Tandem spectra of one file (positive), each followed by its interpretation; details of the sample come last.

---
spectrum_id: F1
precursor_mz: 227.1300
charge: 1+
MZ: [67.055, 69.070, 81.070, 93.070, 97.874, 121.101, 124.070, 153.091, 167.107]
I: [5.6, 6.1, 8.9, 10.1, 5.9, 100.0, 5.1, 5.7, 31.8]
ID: By mass alone: 121.101 C9H13+, 93.070 C7H9+, 81.070 C6H9+, 69.070 C5H9+, 67.055 C5H7+. RT = 4.1 min

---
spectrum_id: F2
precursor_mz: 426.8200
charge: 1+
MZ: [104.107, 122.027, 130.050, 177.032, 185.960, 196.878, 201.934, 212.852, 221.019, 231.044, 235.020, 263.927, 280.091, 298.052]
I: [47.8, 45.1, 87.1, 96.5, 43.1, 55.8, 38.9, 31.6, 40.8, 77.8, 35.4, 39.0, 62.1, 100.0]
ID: By mass alone: 130.050 C5H8NO3+, 104.107 C5H14NO+. Possible markers: 104.107 (choline). RT = 0.2 min

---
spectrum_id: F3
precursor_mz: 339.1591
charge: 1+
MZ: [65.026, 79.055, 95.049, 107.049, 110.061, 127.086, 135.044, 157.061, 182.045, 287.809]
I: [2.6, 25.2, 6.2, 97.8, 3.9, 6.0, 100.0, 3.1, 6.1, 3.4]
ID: By mass alone: 107.049 C7H7O+, 95.049 C6H7O+, 79.055 C6H7+. Ranked ion formulas (unconfirmed): C13H27N2O6S+, score 0.12. RT = 3.2 min

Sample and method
Organism or sample type: Mus musculus
Instrument: Q Exactive
Preparation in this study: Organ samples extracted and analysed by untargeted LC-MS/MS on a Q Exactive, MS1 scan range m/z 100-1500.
Sex: female
Material: brain
Title: ABX 3D Mouse Plates 22-28
Keywords: 3DMouse
Accession: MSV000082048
